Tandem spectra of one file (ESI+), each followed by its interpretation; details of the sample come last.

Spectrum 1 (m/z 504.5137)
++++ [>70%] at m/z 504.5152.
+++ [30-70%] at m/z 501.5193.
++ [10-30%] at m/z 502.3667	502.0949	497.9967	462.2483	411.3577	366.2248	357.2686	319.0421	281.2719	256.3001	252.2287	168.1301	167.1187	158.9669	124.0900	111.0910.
By mass alone: 167.1187 C9H15N2O+, 111.0910 C6H11N2+. Elutes at 699 s.

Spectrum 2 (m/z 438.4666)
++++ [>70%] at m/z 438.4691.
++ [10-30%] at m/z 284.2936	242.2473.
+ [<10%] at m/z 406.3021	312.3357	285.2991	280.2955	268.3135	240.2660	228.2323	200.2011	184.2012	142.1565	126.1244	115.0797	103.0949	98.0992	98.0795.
Tentative composition C29H60NO+. Elutes at 672 s.

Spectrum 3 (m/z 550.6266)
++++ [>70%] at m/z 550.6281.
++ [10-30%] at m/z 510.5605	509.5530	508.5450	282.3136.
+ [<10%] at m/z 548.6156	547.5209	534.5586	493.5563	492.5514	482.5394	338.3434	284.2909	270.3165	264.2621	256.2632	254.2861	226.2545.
Tentative composition C38H80N+. A better scan would help confirm this. Elutes at 717 s.

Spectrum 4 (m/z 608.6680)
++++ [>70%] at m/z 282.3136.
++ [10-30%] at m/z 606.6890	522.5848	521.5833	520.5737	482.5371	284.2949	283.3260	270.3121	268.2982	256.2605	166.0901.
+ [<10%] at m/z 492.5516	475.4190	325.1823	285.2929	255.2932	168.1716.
Tentative composition C41H86NO+. A better scan would help confirm this. Elutes at 731 s.

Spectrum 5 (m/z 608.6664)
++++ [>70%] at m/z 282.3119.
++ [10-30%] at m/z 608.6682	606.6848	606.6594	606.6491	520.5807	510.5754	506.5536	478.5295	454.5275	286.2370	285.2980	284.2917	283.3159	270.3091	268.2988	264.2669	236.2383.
Tentative composition C41H86NO+. A better scan would help confirm this. Some main peaks are unassigned, so the spectrum may be mixed. Elutes at 698 s.

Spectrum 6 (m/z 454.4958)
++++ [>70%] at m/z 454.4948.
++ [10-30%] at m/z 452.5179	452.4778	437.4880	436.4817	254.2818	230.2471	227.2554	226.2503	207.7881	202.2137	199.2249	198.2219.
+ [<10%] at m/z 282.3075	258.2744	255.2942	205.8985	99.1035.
Tentative composition C30H64NO+. A better scan would help confirm this. Elutes at 721 s.

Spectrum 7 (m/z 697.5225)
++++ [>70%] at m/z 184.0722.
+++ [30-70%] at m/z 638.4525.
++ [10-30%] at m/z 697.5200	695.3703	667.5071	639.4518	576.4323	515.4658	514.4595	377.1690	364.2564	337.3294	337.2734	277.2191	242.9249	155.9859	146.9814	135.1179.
Tentative composition C37H75N2NaO6P+. This ion alone may not settle the call. Elutes at 796 s.

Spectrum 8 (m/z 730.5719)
++++ [>70%] at m/z 184.0731.
+++ [30-70%] at m/z 339.2866.
++ [10-30%] at m/z 466.5342 [C32H68N+]	393.2929	340.2903	338.2765.
+ [<10%] at m/z 726.5746	669.4459	589.5479	544.5052	467.5380	392.2878	337.2718 [C21H37O3+]	184.1261	182.1298	149.1305	146.9818	135.1218.
Tentative composition C41H81NO7P+. Elutes at 701 s.

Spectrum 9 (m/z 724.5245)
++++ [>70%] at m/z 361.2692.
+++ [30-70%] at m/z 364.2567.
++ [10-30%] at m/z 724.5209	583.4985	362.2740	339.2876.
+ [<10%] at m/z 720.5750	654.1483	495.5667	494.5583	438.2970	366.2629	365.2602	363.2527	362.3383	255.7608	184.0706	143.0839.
Tentative composition C41H75NO7P+. Some main peaks are unassigned, so the spectrum may be mixed. Elutes at 774 s.

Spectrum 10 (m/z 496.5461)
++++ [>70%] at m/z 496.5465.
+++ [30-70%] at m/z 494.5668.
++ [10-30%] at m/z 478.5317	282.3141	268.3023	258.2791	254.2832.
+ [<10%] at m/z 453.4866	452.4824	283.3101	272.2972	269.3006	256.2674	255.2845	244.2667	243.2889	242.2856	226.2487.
Tentative composition C33H70NO+. A better scan would help confirm this. Elutes at 707 s.

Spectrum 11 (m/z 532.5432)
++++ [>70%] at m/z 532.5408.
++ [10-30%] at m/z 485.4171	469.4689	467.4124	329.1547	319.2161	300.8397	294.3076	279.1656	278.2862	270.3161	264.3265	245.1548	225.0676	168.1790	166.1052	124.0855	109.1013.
Ion formula C34H71NNaO+; adduct and structure open. This ion alone may not settle the call. Some main peaks are unassigned, so the spectrum may be mixed. Elutes at 699 s.

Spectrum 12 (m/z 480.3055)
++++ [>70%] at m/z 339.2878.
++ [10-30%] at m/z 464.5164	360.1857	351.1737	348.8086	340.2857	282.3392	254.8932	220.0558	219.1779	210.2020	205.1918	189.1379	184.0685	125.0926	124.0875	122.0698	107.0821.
Tentative composition C23H47NO7P+. A better scan would help confirm this. Elutes at 793 s.

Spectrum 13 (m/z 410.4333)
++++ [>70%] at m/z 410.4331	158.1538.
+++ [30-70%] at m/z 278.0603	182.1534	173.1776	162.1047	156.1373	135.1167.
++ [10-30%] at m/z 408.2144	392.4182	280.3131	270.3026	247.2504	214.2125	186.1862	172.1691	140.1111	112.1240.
Tentative composition C27H56NO+. A better scan would help confirm this. Elutes at 685 s.

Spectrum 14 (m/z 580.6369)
++++ [>70%] at m/z 282.3150 [C19H40N+]	254.2832 [C17H36N+].
+++ [30-70%] at m/z 492.5475 [C34H70N+ loss of C5H12O]	283.3151	255.2860.
++ [10-30%] at m/z 578.6572	563.5933	521.5780	511.5718	510.5622 [C34H72NO+ loss of C5H10]	494.5716	493.5583	296.3272	284.2876	256.2677	211.0996	170.0609	154.0458.
Tentative composition C39H82NO+. A better scan would help confirm this. Elutes at 670 s.

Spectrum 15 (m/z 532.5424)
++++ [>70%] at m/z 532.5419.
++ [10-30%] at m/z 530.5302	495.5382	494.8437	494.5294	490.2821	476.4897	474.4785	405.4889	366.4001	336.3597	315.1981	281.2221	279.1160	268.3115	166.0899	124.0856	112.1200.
Tentative composition C34H71NNaO+. This ion alone may not settle the call. Elutes at 668 s.

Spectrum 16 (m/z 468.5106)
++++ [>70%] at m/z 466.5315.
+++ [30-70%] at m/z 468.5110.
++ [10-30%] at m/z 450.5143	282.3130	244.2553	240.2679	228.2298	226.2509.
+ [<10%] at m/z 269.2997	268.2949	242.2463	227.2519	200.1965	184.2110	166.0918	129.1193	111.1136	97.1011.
Tentative composition C31H66NO+. A better scan would help confirm this. Some main peaks are unassigned, so the spectrum may be mixed. Elutes at 776 s.

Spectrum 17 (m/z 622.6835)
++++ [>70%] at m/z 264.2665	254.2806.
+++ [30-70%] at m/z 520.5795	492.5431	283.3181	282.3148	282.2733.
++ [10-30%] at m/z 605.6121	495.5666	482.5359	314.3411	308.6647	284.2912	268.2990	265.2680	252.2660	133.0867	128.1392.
By mass alone: 133.0867 C6H13O3+. Elutes at 759 s.

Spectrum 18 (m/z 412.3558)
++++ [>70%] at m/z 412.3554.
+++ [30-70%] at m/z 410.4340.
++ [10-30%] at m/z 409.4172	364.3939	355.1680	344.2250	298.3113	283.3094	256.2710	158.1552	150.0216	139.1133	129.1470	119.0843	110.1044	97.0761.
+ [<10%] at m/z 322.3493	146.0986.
By mass alone: 97.0761 C5H9N2+. Elutes at 681 s.

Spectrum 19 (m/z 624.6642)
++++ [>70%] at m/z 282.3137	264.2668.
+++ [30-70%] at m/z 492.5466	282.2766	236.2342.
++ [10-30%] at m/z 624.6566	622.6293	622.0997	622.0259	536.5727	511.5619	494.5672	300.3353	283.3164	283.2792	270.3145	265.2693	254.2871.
Tentative composition C41H86NO2+. Elutes at 775 s.

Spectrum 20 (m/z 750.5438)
++++ [>70%] at m/z 361.2731 [C23H37O3+]	184.0737.
+++ [30-70%] at m/z 164.0080.
++ [10-30%] at m/z 747.5205	709.5046 [C40H72NO7P+•]	704.4647	609.5273 [C41H69O3+ loss of C2H8NO4P]	606.5542	494.5635 [C34H72N+]	390.2727	389.3032 [C25H41O3+]	388.3097	387.2890 [C25H39O3+]	363.2780	362.2786	135.1190	120.9676 [C2H2O4P+]	119.0823.
Tentative composition C43H77NO7P+. Elutes at 780 s.

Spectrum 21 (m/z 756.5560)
++++ [>70%] at m/z 184.0729.
++ [10-30%] at m/z 756.5513 [C42H79NO8P+ precursor]	753.8278	698.4931	697.4858	573.4961	571.4668	552.5159 [C38H66NO+]	466.5298	363.2847	339.2824	292.2722	291.2163 [C15H31O5+]	185.0817 [C9H13O4+]	146.9819	133.0914.
+ [<10%] at m/z 164.0076	76.9220.
Tentative composition C42H79NO8P+. Elutes at 681 s.

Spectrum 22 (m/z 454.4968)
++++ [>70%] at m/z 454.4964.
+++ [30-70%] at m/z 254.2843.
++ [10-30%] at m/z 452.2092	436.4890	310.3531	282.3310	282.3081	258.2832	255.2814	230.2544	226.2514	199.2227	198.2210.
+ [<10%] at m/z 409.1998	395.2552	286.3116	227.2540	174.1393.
Tentative composition C30H64NO+. A better scan would help confirm this. Elutes at 783 s.

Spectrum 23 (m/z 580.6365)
++++ [>70%] at m/z 282.3146 [C19H40N+]	254.2835 [C17H36N+].
+++ [30-70%] at m/z 492.5502 [C34H70N+ loss of C5H12O].
++ [10-30%] at m/z 580.6388 [C39H82NO+ precursor]	578.6805	578.6708	578.6315	562.5919	537.5764	536.5800	520.5755	510.5611 [C34H72NO+ loss of C5H10]	493.5520	283.3181	268.2994 [C18H38N+]	255.2884.
+ [<10%] at m/z 269.3023	226.2497.
Tentative composition C39H82NO+. A better scan would help confirm this. Elutes at 766 s.

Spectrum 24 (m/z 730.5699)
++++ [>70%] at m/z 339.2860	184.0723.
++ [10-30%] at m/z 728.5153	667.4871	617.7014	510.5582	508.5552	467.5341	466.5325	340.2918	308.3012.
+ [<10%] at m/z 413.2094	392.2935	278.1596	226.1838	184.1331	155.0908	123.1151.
Tentative composition C41H81NO7P+. A better scan would help confirm this. Elutes at 722 s.

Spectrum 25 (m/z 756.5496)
++++ [>70%] at m/z 184.0718.
++ [10-30%] at m/z 756.5515 [C42H79NO8P+ precursor]	698.4870 [C39H71O8P+•]	697.4769 [C39H70O8P+ loss of C3H9N]	617.5842 [C41H77O3+ loss of CH2NO5P]	573.4811	482.5528	391.3042	363.2477	362.2724	337.2638	307.1884 [C18H27O4+]	164.0062	146.9824.
+ [<10%] at m/z 482.5384	466.5337 [C32H68N+]	339.2842	111.1179.
Tentative composition C42H79NO8P+. A better scan would help confirm this. Elutes at 713 s.

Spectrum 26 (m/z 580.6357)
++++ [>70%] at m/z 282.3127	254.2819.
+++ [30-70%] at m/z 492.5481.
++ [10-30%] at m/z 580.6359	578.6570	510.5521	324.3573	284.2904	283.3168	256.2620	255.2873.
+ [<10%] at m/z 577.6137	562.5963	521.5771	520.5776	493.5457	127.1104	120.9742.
Tentative composition C39H82NO+. A better scan would help confirm this. Elutes at 703 s.

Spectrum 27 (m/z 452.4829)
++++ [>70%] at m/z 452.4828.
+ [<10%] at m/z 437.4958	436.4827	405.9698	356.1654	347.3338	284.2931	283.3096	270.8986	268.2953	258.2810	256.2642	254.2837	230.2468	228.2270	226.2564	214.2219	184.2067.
Tentative composition C30H62NO+. A better scan would help confirm this. Elutes at 700 s.

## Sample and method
Organism listed for the study: Pseudomonas aeruginosa group
Mass spectrometer: maXis
Study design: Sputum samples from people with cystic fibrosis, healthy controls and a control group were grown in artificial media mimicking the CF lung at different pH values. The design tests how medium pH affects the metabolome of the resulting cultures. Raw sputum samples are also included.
Material: sputum (uncultured)
Health: cystic fibrosis
Data set: WinCF pH Experiments
Keywords: cystic fibrosis
